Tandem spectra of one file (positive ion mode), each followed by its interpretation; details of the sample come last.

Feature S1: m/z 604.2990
abundant (> 33 %): 261.1232 [C14H17N2O3+] 326.1709 [C15H24N3O5+] 244.1293 [C10H18N3O4+] 233.1289 [C13H17N2O2+] 197.1289 [C10H17N2O2+] 489.2334 [C24H33N4O7+] 227.0998. less abundant (8–33 %): 604.2959 [precursor] 169.1339 [C9H17N2O+] 360.1913 [C19H26N3O4+] 342.1813 [C19H24N3O3+] 136.0762 [C8H10NO+] 198.1344 262.1237 116.0711 [C5H10NO2+] 407.1863 229.1132 [C5H17N4O6+] 84.0808 [C5H10N+] 462.2435 130.0472 241.0832 243.1390 [C16H19O2+] 240.0934 [C5H14N5O6+] 185.0935 217.0818 [C8H13N2O5+] 228.1108 [C13H14N3O+] 358.1644 [C20H24NO5+] 361.1918.
Result: Likely beta-casochemotide-1, CC(C)C(NC(=O)C1CCCN1C(=O)C(N)Cc1ccc(O)cc1)C(=O)NC(CCC(=O)O)C(=O)N1CCCC1C(=O)O or a close isomer (C29H41N5O9, [M+H]+). Class: Polypeptides. It comes off at 2.9 min.
Chance of each structure for C29H41N5O9 [M+H]+: beta-casochemotide-1, CC(C)C(NC(=O)C1CCCN1C(=O)C(N)Cc1ccc(O)cc1)C(=O)NC(CCC(=O)O)C(=O)N1CCCC1C(=O)O 0.71; other 0.29

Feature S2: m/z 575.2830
abundant (> 33 %): 575.2847 [precursor] 428.2120 [C18H30N5O7+] 245.1288 [C14H17N2O2+] 331.1620 229.1539 [C11H21N2O3+] 286.1739 217.1330 [C13H17N2O+] 314.2055 [C15H28N3O4+]. less abundant (8–33 %): 314.1698 [C14H24N3O5+] 155.0850 [C12H11+] 218.1331 330.2027 363.1754 203.0885 136.0775 244.1270 287.1829 447.1494 [C20H23N4O8+] 376.1789 [C14H26N5O7+] 234.1083 [C8H16N3O5+] 243.1385 286.2043 292.1328 [C19H18NO2+] 560.2986 429.2232 [C21H29N6O4+] 573.3125 311.1698 557.2663 [C27H37N6O7+].
Result: Tentative composition C27H39N6O8+. The call may need more than this one scan. It comes off at 3.1 min.
Chance of each structure for C27H38N6O8 [M+H]+: NC(=O)CCC(NC(=O)C1CCCN1C(=O)C1CCCN1C(=O)C(N)Cc1ccccc1)C(=O)NC(CO)C(=O)O 0.33; other 0.67

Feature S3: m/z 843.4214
abundant (> 33 %): 843.4221 [precursor]. low abundance (≤ 8 %): 344.1815 428.2187 215.1374 409.2036 331.1589 244.1316 429.2210 437.2110 841.5488 603.3459 167.0847 [C13H11+] 273.1705 744.3650 607.3011 618.2885 745.3456 534.2117 731.3628 227.1210 443.2562 673.3303 341.1829 120.0814 [C8H10N+] 200.1390 438.2046 233.1747 210.9280.
Result: Likely formula C38H60N8O12 ([M+Na]+, ion C38H60N8NaO12+). Another ion of the same compound would help confirm this. It comes off at 3.9 min.

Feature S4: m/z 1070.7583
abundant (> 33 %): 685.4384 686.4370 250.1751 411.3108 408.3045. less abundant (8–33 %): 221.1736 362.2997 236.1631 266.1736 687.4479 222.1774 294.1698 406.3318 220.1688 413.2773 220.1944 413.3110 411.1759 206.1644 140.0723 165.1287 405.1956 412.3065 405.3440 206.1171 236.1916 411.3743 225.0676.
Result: Unassigned. It comes off at 9.0 min.

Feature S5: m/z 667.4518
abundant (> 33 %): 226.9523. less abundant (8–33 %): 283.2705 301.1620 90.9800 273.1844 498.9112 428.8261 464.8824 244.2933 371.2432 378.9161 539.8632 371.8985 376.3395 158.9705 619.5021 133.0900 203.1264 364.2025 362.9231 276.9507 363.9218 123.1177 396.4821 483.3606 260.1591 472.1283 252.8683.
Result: Fragments with one fitting formula: 123.1177 C9H15+. It comes off at 12.8 min.

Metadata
Source given for the study: Homo sapiens
Instrument: maXis
Preparation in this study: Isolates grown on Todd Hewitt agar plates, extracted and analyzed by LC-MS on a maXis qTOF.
Medium: Todd Hewitt agar
Material: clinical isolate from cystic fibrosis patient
Study: CF Strains Todd Hewitt Agar
